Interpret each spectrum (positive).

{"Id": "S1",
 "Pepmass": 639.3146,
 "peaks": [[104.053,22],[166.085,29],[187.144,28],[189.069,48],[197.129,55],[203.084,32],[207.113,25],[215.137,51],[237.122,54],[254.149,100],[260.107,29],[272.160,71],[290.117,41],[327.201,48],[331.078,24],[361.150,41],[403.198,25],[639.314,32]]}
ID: Ion C29H47N6O8S+, likely [M+H]+ of C29H46N6O8S; structure open. Class: Carboxylic acids and derivatives. Retention time: 4.4 min.
Peak assignments: 639.314 C29H47N6O8S+ precursor; 272.160 C12H22N3O4+; 254.149 C12H20N3O3+; 237.122 C12H17N2O3+; 215.137 C10H19N2O3+; 207.113 C11H15N2O2+; 197.129 C10H17N2O2+; 187.144 C9H19N2O2+; 166.085 C9H12NO2+; 104.053 C4H10NS+

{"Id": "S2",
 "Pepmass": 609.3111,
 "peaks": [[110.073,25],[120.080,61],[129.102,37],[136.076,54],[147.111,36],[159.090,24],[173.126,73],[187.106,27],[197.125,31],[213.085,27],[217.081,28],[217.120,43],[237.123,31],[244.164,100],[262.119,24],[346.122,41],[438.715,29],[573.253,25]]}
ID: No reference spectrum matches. Formula: undetermined. Low-mass fragments fit 147.111 C6H15N2O2+, 136.076 C8H10NO+. Often a marker: 136.076 (tyrosine immonium); isomers are possible. Retention time: 4.4 min.

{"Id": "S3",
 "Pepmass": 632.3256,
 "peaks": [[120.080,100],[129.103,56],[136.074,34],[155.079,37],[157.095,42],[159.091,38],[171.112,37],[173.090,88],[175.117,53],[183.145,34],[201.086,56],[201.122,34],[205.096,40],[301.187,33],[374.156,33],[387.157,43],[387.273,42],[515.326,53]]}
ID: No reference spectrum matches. Formula: undetermined. Retention time: 4.4 min.

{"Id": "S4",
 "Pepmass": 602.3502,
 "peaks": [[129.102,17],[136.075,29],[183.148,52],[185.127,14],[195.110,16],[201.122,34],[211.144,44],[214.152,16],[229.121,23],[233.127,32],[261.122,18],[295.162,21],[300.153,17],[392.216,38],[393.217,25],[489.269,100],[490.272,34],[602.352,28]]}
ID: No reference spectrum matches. Formula: undetermined. Retention time: 4.4 min.

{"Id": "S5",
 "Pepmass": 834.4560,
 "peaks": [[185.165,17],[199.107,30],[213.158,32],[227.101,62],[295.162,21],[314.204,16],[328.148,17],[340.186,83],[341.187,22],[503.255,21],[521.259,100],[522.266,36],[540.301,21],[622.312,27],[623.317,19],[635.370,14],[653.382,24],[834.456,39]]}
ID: Tentative composition C40H64N7O12+. Retention time: 4.4 min.
Peak assignments: 834.456 C40H64N7O12+ precursor; 199.107 C9H15N2O3+; 185.165 C10H21N2O+

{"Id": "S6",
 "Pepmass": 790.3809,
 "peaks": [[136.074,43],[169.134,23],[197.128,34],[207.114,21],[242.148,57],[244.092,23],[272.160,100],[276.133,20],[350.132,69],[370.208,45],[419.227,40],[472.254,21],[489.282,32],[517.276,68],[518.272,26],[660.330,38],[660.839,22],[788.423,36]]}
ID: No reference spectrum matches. Formula: undetermined. Low-mass fragments fit 169.134 C9H17N2O+. Retention time: 4.6 min.

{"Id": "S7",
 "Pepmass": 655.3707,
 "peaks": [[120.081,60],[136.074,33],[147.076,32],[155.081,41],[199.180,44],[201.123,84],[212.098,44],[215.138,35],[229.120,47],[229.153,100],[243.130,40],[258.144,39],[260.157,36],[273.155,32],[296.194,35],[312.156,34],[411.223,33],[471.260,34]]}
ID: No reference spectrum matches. Formula: undetermined. Retention time: 4.6 min.

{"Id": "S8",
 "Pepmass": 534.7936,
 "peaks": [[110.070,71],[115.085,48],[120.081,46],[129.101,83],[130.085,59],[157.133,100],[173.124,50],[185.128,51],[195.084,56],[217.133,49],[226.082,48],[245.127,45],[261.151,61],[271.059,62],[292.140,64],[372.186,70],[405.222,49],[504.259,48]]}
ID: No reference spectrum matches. Formula: undetermined. Low-mass fragments fit 115.085 C5H11N2O+. Retention time: 4.6 min.

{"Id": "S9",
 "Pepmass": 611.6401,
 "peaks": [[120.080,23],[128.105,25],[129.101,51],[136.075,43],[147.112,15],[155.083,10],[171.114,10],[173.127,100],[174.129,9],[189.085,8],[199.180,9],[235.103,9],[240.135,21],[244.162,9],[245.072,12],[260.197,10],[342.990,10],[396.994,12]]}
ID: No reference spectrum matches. Candidate ion formulas, none certain: C39H83N2O2+ (score 0.14, explains 58%). Low-mass fragments fit 147.112 C6H15N2O2+. Retention time: 4.6 min.

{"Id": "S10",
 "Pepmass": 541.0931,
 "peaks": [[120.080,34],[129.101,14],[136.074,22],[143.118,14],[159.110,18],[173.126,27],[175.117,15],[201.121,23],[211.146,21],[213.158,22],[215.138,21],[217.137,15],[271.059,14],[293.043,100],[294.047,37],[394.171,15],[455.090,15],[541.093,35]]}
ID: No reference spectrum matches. Formula: undetermined. Neutral losses: C3H2O3 to 455.090. Retention time: 4.6 min.

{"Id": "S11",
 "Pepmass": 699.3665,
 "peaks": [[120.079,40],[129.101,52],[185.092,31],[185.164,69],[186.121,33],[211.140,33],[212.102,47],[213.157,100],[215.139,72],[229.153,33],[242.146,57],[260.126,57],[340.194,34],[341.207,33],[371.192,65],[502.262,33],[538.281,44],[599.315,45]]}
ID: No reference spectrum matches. Formula: undetermined. Retention time: 4.7 min.

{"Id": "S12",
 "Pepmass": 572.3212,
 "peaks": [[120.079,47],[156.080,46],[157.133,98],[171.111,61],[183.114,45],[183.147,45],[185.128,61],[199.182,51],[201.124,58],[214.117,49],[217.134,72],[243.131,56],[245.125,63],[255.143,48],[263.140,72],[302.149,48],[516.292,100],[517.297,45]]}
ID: Tentative composition C29H50NO8S+. The call may need more than this one scan. Some main peaks are unassigned, so the spectrum may be mixed. Retention time: 4.7 min.

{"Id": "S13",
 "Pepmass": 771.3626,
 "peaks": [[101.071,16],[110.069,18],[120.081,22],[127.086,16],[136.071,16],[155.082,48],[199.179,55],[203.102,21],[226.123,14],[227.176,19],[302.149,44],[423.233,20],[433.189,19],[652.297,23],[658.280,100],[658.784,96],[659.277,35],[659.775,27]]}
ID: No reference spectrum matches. Formula: undetermined. Low-mass fragments fit 101.071 C4H9N2O+. Retention time: 4.7 min.

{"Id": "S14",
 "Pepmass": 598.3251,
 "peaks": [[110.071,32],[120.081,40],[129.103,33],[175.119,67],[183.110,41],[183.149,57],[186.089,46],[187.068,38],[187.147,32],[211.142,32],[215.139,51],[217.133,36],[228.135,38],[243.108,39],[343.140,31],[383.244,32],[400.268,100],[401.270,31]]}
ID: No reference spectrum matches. Formula: undetermined. Retention time: 4.8 min.

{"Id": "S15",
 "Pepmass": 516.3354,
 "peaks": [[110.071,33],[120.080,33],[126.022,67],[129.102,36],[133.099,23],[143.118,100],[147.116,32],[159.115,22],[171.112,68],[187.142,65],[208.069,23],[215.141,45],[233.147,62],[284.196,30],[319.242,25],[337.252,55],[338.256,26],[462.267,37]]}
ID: Ion C24H46N5O7+, likely [M+H]+ of C24H45N5O7; structure open. Class: Carboxylic acids and derivatives. This scan alone may not settle the call. Retention time: 4.8 min.
Peak assignments: 284.196 C14H26N3O3+; 187.142 C9H19N2O2+; 171.112 C8H15N2O2+; 159.115 C12H15+; 147.116 C11H15+; 143.118 C7H15N2O+; 110.071 C5H8N3+

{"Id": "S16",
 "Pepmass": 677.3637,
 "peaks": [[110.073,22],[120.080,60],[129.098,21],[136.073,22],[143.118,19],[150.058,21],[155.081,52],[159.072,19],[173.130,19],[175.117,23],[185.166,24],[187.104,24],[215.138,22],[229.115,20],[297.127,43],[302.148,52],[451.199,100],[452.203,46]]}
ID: Ion C33H53N6O7S+, likely [M+H]+ of C33H52N6O7S; structure open. This scan alone may not settle the call. Retention time: 4.9 min.
Peak assignments: 229.115 C5H17N4O6+; 215.138 C10H19N2O3+; 185.166 C10H21N2O+; 175.117 C6H15N4O2+; 155.081 C7H11N2O2+; 150.058 C5H12NO2S+; 143.118 C7H15N2O+

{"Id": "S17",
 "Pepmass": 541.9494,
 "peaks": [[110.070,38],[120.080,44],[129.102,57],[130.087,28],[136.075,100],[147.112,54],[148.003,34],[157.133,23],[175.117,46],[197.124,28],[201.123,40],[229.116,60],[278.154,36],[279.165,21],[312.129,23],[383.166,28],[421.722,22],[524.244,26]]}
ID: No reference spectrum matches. Formula: undetermined. Low-mass fragments fit 130.087 C6H12NO2+. Retention time: 5.0 min.

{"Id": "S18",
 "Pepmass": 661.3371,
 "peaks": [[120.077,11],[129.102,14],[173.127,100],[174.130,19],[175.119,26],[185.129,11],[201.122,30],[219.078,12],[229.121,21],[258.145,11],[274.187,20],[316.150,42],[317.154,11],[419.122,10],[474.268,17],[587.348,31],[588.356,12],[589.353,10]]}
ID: Tentative composition C28H49N6O12+. Retention time: 5.0 min.
Peak assignments: 589.353 C26H49N6O9+ loss of C2O3; 316.150 C13H22N3O6+; 274.187 C11H24N5O3+; 258.145 C11H20N3O4+; 229.121 C15H17O2+; 201.122 C9H17N2O3+; 173.127 C8H17N2O2+

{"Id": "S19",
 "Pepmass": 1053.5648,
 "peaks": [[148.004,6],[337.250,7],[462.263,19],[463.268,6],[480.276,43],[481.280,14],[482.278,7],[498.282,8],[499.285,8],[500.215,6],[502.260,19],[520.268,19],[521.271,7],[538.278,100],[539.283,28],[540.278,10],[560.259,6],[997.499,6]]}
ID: Composition C52H90N2NaO14S2+; not identified further. Some main peaks are unassigned, so the spectrum may be mixed. Retention time: 5.1 min.

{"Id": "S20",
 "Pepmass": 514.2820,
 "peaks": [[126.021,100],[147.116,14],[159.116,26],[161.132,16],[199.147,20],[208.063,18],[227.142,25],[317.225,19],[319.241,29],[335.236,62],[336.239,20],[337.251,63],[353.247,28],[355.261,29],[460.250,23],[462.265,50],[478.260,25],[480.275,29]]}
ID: Composition C26H44NO7S+; not identified further. Class: Steroids and steroid derivatives. This scan alone may not settle the call. Retention time: 5.2 min.
Peak assignments: 478.260 C26H40NO5S+ loss of 2 H2O; 460.250 C26H38NO4S+ loss of 3 H2O; 355.261 C24H35O2+ loss of C2H9NO5S; 337.251 C24H33O+ loss of C2H11NO6S; 335.236 C24H31O+ loss of C2H13NO6S; 319.241 C24H31+ loss of C2H13NO7S; 317.225 C24H29+ loss of C2H15NO7S; 227.142 C16H19O+; 208.063 C7H14NO4S+; 199.147 C15H19+; 161.132 C12H17+; 159.116 C12H15+; 147.116 C11H15+; 126.021 C2H8NO3S+

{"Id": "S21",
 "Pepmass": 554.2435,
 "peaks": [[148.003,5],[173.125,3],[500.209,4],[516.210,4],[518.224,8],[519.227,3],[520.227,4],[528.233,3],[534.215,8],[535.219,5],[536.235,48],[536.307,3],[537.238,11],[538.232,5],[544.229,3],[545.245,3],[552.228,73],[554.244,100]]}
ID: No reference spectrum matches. Candidate ion formulas, none certain: C23H40NO14+ (score 0.80, explains 65%); C27H37N3NaO8+ (score 0.13, explains 68%). Top candidate: [M+H]+ of C23H39NO14. Under C23H40NO14+: fragments: 536.235 C23H38NO13+, 518.224 C23H36NO12+, 500.209 C23H34NO11+. Neutral losses: H2O to 536.235, 2 H2O to 518.224. Retention time: 5.2 min.

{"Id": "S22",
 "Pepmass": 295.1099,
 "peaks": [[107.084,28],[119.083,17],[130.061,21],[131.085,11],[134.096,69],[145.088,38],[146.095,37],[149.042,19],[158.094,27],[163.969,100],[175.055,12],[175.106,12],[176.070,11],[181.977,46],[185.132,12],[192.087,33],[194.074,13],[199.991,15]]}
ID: Ion C14H19N2O3S+, likely [M+H]+ of C14H18N2O3S; structure open. This scan alone may not settle the call. Retention time: 5.3 min.
Peak assignments: 176.070 C10H10NO2+ loss of C4H9NOS; 175.106 C7H15N2O3+ loss of C7H4S; 149.042 C9H9S+ loss of C5H10N2O3; 146.095 C10H12N+ loss of C4H7NO3S; 134.096 C9H12N+ loss of C5H7NO3S; 131.085 C10H11+ loss of C4H8N2O3S; 107.084 C8H11+ loss of C6H8N2O3S

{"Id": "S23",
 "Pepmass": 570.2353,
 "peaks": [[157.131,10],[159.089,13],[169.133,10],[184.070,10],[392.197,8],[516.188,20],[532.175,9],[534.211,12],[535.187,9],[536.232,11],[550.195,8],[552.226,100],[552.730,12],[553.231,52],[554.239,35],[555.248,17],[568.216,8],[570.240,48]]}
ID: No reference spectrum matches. Candidate ion formulas, none certain: C36H32N3O4+ (score 0.19, explains 72%); C34H33N3NaO4+ (score 0.09, explains 75%). Neutral losses: H2O to 552.226, 2 H2O to 534.211. Retention time: 5.3 min.

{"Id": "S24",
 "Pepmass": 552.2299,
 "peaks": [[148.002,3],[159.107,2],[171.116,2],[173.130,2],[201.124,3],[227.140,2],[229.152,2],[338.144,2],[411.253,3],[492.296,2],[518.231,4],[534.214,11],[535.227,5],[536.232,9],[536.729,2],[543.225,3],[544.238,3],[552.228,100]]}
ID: Tentative composition C24H34N5O10+. The call may need more than this one scan. Retention time: 5.3 min.

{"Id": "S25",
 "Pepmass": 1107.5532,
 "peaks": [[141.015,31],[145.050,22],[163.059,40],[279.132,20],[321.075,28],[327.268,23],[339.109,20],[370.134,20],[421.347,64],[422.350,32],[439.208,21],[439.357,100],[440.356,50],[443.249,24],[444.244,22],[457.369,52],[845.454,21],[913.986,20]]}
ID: [M+H]+ of C53H86O24; a weak lead is CC1(C)CC2C3=CCC4C5(C)CCC(OC6OC(C(=O)O)C(O)C(O)C6OC6OC(CO)C(O)C(O)C6O)C(C)(CO)C5CCC4(C)C3(C)CCC2(C)C(OC2OCC(O)C(O)C2OC2OC(CO)C(O)C(O)C2O)C1O or something close to it. Retention time: 5.4 min.
Peak assignments: 457.369 C30H49O3+; 443.249 C19H39O11+; 439.357 C30H47O2+; 439.208 C26H31O6+; 339.109 C16H19O8+; 327.268 C23H35O+; 321.075 C19H13O5+; 163.059 C6H11O5+; 145.050 C6H9O4+
Structure candidates for C53H86O24 [M+H]+, most likely first: Soyasaponin A2, CC1(C)CC2C3=CCC4C5(C)CCC(OC6OC(C(=O)O)C(O)C(O)C6OC6OC(CO)C(O)C(O)C6O)C(C)(CO)C5CCC4(C)C3(C)CCC2(C)C(OC2OCC(O)C(OC3OC(CO)C(O)C(O)C3O)C2O)C1O, p=0.30; CC1(C)CC2C3=CCC4C5(C)CCC(OC6OC(C(=O)O)C(O)C(O)C6OC6OC(CO)C(O)C(O)C6OC6OC(CO)C(O)C(O)C6O)C(C)(CO)C5CCC4(C)C3(C)CCC2(C)C(OC2OCC(O)C(O)C2O)C1O, p=0.18; CC1(C)CC2C3=CCC4C5(C)CCC(OC6OC(C(=O)O)C(O)C(O)C6OC6OC(CO)C(O)C(O)C6O)C(C)(CO)C5CCC4(C)C3(C)CCC2(C)C(OC2OCC(O)C(O)C2OC2OC(CO)C(O)C(O)C2O)C1O, p=0.14; none of these, p=0.38

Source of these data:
Sample origin: Mus musculus
Acquired on: maXis
Preparation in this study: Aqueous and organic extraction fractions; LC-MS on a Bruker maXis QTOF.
This injection: extract: aqueous
Study: Mouse dataset
MassIVE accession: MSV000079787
